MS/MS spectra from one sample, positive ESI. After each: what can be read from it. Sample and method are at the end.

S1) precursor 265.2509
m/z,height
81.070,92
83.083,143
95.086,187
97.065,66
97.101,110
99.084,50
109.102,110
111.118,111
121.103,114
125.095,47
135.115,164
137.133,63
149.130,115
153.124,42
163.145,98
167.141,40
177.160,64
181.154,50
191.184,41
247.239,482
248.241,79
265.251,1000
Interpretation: The ion is C18H33O+. A better scan would help confirm this. Retention time: 6.3 min.

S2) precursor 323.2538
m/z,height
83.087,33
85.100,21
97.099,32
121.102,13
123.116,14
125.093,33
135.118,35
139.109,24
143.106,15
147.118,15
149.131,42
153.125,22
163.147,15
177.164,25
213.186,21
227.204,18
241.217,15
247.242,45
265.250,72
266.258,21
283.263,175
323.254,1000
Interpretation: Best ion formula, uncertain: C18H36NaO3+. Retention time: 6.3 min.
Assigned peaks: m/z 85.100 C6H13+; m/z 121.102 C9H13+; m/z 125.093 C6H14NaO+ (C12H22O2 lost); m/z 135.118 C10H15+ (C8H21NaO3 lost); m/z 139.109 C7H16NaO+ (C11H20O2 lost); m/z 143.106 C8H15O2+ (C10H21NaO lost); m/z 147.118 C11H15+ (C7H21NaO3 lost); m/z 153.125 C8H18NaO+ (C10H18O2 lost); m/z 177.164 C13H21+ (C5H15NaO3 lost); m/z 213.186 C13H25O2+ (C5H11NaO lost); m/z 241.217 C15H29O2+ (C3H7NaO lost); m/z 247.242 C18H31+ (H5NaO3 lost); m/z 265.250 C16H34NaO+ (C2H2O2 lost); m/z 283.263 C18H35O2+ (HNaO lost); m/z 323.254 precursor

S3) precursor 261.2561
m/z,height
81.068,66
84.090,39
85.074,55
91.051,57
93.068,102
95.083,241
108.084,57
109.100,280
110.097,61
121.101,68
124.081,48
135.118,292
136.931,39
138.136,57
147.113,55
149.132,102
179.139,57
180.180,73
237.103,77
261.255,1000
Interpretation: By mass alone: 149.132 C11H17+. Retention time: 6.4 min.

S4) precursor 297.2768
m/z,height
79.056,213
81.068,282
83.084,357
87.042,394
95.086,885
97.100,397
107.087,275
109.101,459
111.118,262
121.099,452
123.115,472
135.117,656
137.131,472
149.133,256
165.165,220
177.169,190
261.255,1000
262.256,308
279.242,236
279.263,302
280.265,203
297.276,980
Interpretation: Best ion formula, uncertain: C19H37O2+. A better scan would help confirm this. Retention time: 6.4 min.

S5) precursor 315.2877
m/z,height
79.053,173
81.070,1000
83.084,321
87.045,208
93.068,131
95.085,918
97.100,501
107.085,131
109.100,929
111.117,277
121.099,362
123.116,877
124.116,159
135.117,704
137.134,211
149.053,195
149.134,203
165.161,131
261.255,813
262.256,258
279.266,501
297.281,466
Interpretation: Ion C19H39O3+, likely [M+H]+ of C19H38O3; structure open. Retention time: 6.4 min.
Assigned peaks: m/z 79.053 C6H7+; m/z 81.070 C6H9+; m/z 83.084 C6H11+; m/z 87.045 C4H7O2+; m/z 95.085 C7H11+; m/z 97.100 C7H13+; m/z 107.085 C8H11+; m/z 109.100 C8H13+; m/z 111.117 C8H15+; m/z 123.116 C9H15+ (C10H24O3 lost); m/z 135.117 C10H15+ (C9H24O3 lost); m/z 297.281 C19H37O2+ (H2O lost)

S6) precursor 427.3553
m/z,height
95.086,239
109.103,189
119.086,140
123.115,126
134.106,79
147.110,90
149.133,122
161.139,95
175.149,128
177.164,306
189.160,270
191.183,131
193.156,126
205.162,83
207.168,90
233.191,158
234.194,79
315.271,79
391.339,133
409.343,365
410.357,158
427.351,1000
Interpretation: Mass differences fit H2O to 409.343. By mass alone: 161.139 C6H17N4O+, 149.133 C11H17+, 119.086 C9H11+, 95.086 C7H11+. Ranked ion formulas (unconfirmed): C24H47N2O4+ 0.45; C27H48NaO2+ 0.09. Retention time: 6.4 min.

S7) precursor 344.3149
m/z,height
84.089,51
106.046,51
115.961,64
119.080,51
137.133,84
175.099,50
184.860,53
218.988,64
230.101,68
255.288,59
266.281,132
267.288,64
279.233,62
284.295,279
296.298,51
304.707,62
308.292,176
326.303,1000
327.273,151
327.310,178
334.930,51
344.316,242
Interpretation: A weak lead: Cer 20:0;O2, C20H41NO3, [M+H]+. A better scan would help confirm this. Retention time: 6.5 min.
Assigned peaks: m/z 137.133 C10H17+; m/z 284.295 C18H38NO+ (C2H4O2 lost); m/z 326.303 C20H40NO2+ (H2O lost); m/z 344.316 precursor

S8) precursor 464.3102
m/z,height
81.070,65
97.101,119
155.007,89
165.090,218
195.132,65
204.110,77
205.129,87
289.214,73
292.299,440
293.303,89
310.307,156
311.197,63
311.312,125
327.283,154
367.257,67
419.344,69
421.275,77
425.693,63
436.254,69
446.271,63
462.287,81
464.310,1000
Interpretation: The ion is C23H47NO6P+. A better scan would help confirm this. Retention time: 6.5 min.

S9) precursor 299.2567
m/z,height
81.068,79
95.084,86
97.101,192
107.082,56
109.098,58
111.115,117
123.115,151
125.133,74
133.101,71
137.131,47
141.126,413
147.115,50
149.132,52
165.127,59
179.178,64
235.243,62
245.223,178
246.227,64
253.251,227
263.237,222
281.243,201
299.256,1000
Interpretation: The ion is C18H35O3+. A better scan would help confirm this. Retention time: 6.5 min.

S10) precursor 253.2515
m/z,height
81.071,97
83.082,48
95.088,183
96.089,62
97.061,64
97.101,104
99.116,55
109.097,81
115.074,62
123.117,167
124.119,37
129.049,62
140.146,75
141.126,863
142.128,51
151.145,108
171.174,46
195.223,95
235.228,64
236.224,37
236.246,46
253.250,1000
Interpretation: By mass alone: 123.117 C9H15+, 97.101 C7H13+, 81.071 C6H9+. Ranked ion formulas (unconfirmed): C17H33O+ 0.38. Retention time: 6.5 min.

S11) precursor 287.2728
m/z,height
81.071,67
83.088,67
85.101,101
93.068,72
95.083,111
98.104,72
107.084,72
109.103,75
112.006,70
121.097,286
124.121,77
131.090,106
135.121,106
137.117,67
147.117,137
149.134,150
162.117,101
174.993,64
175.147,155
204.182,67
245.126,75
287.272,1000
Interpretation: Best ion formula, uncertain: C21H35+. A better scan would help confirm this. Retention time: 6.5 min.

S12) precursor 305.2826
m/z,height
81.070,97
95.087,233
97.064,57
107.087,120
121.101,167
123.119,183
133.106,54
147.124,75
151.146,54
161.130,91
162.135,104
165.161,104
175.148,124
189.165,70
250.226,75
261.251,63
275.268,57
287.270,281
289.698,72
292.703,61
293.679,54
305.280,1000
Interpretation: Mass differences fit H2O to 287.270. By mass alone: 95.087 C7H11+, 81.070 C6H9+. Retention time: 6.5 min.

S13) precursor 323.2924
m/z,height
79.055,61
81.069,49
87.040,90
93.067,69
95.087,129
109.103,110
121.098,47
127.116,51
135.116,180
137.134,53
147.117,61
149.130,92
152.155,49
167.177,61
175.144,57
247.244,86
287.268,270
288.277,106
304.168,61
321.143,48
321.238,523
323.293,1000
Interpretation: Best ion formula, uncertain: C21H39O2+. A better scan would help confirm this. Retention time: 6.6 min.

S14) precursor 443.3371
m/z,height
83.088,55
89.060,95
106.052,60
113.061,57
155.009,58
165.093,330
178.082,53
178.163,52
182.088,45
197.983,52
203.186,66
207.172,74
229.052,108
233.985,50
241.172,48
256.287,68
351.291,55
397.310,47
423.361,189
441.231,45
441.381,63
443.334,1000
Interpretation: Best ion formula, uncertain: C23H48NaO6+. This ion alone may not settle the call. Retention time: 6.6 min.

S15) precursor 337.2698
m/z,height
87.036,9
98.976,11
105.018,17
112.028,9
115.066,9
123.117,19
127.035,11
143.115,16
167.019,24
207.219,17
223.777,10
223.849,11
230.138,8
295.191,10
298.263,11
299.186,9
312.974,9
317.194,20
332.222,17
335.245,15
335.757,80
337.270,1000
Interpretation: By mass alone: 123.117 C9H15+, 105.018 C3H5O4+. Retention time: 6.6 min.

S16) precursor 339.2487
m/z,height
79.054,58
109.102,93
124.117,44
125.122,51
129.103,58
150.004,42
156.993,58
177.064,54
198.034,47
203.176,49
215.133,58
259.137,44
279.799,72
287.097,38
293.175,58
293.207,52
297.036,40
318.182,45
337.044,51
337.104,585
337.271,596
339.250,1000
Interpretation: Best ion formula, uncertain: C18H36NaO4+. A better scan would help confirm this. Retention time: 6.6 min.

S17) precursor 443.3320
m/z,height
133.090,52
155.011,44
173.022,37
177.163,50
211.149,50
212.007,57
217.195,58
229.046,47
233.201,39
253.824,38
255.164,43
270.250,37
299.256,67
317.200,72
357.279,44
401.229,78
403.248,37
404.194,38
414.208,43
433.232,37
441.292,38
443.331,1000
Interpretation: Best ion formula, uncertain: C23H48NaO6+. This ion alone may not settle the call. Retention time: 6.6 min.

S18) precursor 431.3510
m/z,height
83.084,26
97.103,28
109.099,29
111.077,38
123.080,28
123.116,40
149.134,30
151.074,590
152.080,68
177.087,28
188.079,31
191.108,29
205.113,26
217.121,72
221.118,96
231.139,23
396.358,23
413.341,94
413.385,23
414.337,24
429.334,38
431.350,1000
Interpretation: Ion C28H47O3+, likely [M+H]+ of C28H46O3; structure open. Retention time: 6.6 min.

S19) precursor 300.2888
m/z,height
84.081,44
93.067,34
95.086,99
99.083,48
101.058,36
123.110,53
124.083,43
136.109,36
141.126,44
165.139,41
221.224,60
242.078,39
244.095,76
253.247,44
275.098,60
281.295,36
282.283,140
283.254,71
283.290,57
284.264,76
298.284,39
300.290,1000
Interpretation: Best ion formula, uncertain: C18H38NO2+. Retention time: 6.6 min.

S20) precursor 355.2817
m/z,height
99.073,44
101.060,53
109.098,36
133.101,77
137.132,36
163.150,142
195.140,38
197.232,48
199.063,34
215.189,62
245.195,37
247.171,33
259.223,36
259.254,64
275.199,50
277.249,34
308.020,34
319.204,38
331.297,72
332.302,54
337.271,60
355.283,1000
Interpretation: Best ion formula, uncertain: C21H39O4+. A better scan would help confirm this. Retention time: 6.6 min.

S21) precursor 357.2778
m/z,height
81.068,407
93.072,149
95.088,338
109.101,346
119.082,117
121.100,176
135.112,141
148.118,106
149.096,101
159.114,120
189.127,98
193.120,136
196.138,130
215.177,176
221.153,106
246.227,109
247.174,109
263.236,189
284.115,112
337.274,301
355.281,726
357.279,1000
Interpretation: Best ion formula, uncertain: C24H37O2+. A better scan would help confirm this. Some main peaks are unassigned, so the spectrum may be mixed. Retention time: 6.6 min.

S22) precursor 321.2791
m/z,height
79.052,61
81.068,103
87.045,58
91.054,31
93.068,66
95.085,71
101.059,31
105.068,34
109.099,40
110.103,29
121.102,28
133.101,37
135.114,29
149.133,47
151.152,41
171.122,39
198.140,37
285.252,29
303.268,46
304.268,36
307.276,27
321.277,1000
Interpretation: Best ion formula, uncertain: C21H37O2+. Retention time: 6.6 min.

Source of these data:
Organism: Homo sapiens
Instrument: impact
Time: day 18
Extract: ethanol-water (9:1)
Clinical group: healthy
Method: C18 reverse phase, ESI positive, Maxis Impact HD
Material: feces
Project: Malawi Legume Study
MassIVE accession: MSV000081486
